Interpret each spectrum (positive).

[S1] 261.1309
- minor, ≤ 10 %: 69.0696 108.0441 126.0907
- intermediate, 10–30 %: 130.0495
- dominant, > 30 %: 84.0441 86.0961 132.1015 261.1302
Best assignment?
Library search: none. No formula scored well. Fragments with one fitting formula: 132.1015 C6H14NO2+, 86.0961 C5H12N+, 84.0441 C4H6NO+. Possible markers: 86.0961 (leucine or isoleucine immonium), 84.0441 (glutamate or glutamine fragment). RT 5.9 min. CE 35.

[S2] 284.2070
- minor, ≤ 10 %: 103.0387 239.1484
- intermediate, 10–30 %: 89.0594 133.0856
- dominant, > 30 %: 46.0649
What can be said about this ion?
Ion formula probably C12H30NO6+. The call may need more than this one scan. RT 5.9 min. CE 35.

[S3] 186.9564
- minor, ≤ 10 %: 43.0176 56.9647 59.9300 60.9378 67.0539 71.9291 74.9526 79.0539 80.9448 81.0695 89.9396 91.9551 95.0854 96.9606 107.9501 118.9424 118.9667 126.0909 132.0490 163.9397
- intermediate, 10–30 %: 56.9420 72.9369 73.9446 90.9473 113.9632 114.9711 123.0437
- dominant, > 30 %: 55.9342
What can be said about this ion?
Reads as inorganic or metal-containing ion. RT 5.9 min. CE 35.

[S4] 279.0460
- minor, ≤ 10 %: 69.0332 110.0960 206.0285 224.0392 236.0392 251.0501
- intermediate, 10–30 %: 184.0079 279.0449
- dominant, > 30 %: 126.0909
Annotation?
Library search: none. No formula scored well. RT 6.0 min. CE 35.

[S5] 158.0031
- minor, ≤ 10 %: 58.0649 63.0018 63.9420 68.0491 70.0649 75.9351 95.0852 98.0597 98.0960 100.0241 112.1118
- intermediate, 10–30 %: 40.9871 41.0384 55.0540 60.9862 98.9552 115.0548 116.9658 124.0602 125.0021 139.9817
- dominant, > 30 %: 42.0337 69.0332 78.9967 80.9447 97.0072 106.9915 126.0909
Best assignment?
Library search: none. No formula scored well. Fragments with one fitting formula: 42.0337 C2H4N+. RT 6.0 min. CE 35.

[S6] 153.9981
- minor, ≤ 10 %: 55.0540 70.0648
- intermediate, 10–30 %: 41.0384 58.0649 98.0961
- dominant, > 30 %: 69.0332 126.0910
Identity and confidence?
Reads as inorganic or metal-containing ion. A better scan would help confirm this. The spectrum may be mixed. RT 6.0 min. CE 35.

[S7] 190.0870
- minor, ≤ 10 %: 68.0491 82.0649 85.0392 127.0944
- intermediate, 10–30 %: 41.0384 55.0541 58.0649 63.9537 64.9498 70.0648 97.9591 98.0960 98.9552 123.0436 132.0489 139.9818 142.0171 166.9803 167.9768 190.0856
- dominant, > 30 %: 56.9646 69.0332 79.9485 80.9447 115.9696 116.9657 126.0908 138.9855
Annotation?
Reads as multiply charged ion. This ion alone may not settle the call. RT 6.0 min. CE 35.

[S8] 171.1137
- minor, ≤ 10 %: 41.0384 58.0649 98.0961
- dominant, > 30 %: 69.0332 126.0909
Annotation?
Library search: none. No formula scored well. Mass differences fit CH3NO to 126.0909. Fragments with one fitting formula: 126.0909 C7H12NO+, 98.0961 C6H12N+, 69.0332 C4H5O+. RT 6.0 min. CE 35.

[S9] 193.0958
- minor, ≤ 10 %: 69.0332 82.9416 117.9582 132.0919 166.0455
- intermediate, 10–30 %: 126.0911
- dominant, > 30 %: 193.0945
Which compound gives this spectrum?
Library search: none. No formula scored well. Fragments with one fitting formula: 126.0911 C7H12NO+, 69.0332 C4H5O+. RT 6.0 min. CE 35.

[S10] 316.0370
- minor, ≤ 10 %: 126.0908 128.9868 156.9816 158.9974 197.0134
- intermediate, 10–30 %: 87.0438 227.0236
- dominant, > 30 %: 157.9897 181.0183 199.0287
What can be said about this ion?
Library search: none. No formula scored well. Fragments with one fitting formula: 87.0438 C4H7O2+. RT 6.0 min. CE 35.

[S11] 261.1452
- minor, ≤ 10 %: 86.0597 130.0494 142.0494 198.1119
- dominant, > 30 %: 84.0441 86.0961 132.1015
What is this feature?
Fragments: 86.0961 C5H12N+, 84.0441 C4H6NO+. Tentatively 2-[[(4S)-4-amino-4-carboxybutanoyl]amino]hexanoic acid, CCCCC(NC(=O)CCC(N)C(=O)O)C(=O)O or a related isomer (C11H20N2O5, [M+H]+). Likely class: Carboxylic acids and derivatives. RT 6.0 min. CE 35.
Ranked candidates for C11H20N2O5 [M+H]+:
0.30 gamma-Glutamylleucine, CC(C)CC(NC(=O)CCC(N)C(=O)O)C(=O)O
0.15 gamma-Glu-Ile, CCC(C)C(NC(=O)CCC(N)C(=O)O)C(=O)O
0.08 2-[[(4S)-4-amino-4-carboxybutanoyl]amino]hexanoic acid, CCCCC(NC(=O)CCC(N)C(=O)O)C(=O)O
0.47 something else

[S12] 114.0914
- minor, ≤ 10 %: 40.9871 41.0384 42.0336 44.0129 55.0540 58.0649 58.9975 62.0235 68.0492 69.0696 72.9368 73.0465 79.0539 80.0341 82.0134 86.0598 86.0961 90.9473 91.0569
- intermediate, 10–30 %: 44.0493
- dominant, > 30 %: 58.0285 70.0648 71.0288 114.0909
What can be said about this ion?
Fragment formulas: 70.0648 C4H8N+, 58.0285 C2H4NO+, 44.0493 C2H6N+. Ion C6H12NO+, likely [M+H]+ of C6H11NO; structure open. RT 6.0 min. CE 35.

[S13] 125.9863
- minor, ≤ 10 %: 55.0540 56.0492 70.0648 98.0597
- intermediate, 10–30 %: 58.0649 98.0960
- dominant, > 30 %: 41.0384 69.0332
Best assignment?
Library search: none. No formula scored well. The spectrum may be mixed. RT 6.1 min. CE 35.

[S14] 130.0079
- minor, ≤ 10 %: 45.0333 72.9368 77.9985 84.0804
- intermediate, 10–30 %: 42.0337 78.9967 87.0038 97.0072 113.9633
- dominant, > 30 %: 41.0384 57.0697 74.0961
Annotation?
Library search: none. No formula scored well. Fragments with one fitting formula: 42.0337 C2H4N+. The spectrum may be mixed. RT 6.1 min. CE 35.

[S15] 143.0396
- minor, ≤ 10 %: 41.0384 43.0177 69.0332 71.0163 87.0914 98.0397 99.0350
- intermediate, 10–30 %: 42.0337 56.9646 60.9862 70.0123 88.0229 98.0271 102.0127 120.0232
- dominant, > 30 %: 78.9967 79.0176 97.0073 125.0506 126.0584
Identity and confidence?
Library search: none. No formula scored well. Fragments with one fitting formula: 42.0337 C2H4N+. The spectrum may be mixed. RT 6.1 min. CE 35.

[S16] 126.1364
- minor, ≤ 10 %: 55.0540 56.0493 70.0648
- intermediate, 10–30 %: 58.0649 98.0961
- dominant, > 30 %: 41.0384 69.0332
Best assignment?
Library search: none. No formula scored well. The spectrum may be mixed. RT 6.1 min. CE 35.

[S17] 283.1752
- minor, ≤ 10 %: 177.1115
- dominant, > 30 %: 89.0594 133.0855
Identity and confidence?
Main product ions: 133.0855 C6H13O3+, 89.0594 C4H9O2+. [M+H]+ of C12H26O7; best candidate, uncertain: Hexaethylene glycol, OCCOCCOCCOCCOCCOCCO. Likely class: Organooxygen compounds. RT 6.1 min. CE 35.
Ranked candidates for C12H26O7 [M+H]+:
0.60 Hexaethylene glycol, OCCOCCOCCOCCOCCOCCO
0.40 something else

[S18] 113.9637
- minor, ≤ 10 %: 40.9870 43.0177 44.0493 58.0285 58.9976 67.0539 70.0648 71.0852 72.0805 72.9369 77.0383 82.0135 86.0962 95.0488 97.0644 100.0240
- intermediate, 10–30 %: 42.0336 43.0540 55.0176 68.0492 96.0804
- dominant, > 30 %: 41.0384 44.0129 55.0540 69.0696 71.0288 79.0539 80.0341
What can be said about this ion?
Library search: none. No formula scored well. The spectrum may be mixed. RT 6.1 min. CE 35.

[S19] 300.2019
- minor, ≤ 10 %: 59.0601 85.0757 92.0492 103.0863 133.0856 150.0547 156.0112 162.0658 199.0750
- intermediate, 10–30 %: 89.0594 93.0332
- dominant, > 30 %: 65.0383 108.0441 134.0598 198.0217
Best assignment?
Composition C12H30NO7+; not identified further. Likely class: Organooxygen compounds. A better scan would help confirm this. The spectrum may be mixed. RT 6.1 min. CE 35.

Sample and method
Species: Homo sapiens
Acquired on: Thermo Orbitrap Fusion Lumos Tribrid
Material: bone marrow serum
Treatment: CD19 CAR T cell therapy
Method: reversed-phase positive
Time: day 28 after CAR T infusion
Clinical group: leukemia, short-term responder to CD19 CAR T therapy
Run details: outcome: Short term responders
Project: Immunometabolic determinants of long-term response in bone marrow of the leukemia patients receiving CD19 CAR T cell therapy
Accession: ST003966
